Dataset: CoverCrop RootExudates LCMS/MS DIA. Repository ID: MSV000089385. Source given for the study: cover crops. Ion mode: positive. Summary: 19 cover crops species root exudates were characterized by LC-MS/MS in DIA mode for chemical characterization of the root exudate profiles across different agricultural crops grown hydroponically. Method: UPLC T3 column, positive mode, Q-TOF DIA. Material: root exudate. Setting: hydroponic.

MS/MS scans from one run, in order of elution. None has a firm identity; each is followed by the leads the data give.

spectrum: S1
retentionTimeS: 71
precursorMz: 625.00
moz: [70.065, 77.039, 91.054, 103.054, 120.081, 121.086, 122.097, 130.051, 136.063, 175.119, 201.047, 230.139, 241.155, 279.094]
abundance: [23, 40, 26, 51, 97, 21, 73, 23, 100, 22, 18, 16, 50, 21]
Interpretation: Likely inorganic or metal-containing ion. This scan alone may not settle the call.

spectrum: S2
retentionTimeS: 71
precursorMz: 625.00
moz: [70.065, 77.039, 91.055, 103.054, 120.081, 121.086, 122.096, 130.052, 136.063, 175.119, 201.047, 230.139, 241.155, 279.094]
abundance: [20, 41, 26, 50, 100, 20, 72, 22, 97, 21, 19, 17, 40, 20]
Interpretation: Likely inorganic or metal-containing ion. This scan alone may not settle the call.

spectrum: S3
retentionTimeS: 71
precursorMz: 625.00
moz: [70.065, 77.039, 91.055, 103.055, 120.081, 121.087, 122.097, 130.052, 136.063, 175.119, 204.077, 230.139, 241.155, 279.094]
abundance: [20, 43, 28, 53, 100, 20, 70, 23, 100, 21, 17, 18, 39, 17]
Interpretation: Likely inorganic or metal-containing ion. This scan alone may not settle the call.
